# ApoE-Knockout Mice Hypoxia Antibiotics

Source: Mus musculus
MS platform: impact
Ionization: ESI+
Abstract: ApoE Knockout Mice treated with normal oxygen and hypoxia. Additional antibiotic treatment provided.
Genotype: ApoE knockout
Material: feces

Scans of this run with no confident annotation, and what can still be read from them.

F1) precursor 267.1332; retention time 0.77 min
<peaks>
[84.048, 0.10]
[84.081, 0.10] = C5H10N+
[110.072, 0.12]
[120.035, 0.14]
[120.081, 1.00] = C8H10N+
[122.070, 0.28]
[144.048, 0.23]
[158.926, 0.12]
[222.044, 0.12]
[230.119, 0.10]
</peaks>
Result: C13H19N2O4+; most likely C13H18N2O4 as [M+H]+. No structure assigned. A better scan would help confirm this. Confidence 0.75.

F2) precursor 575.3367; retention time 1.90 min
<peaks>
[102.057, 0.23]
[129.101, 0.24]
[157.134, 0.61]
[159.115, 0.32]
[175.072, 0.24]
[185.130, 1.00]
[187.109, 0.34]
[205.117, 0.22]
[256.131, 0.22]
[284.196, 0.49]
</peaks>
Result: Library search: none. Formula: undetermined. By mass alone: 157.134 C8H17N2O+.

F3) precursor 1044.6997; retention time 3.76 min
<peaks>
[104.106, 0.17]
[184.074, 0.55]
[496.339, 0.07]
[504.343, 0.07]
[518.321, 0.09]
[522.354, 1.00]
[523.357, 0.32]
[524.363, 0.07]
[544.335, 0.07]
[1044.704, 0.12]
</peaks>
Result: Ion formula C52H105N2O14P2+; adduct and structure open. What was isolated is the M+1 isotope of that ion.

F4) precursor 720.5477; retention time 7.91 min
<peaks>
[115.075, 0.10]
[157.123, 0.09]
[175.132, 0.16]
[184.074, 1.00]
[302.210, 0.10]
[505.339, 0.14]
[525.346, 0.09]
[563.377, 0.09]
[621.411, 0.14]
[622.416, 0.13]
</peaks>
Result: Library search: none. Formula: undetermined. By mass alone: 157.123 C9H17O2+.
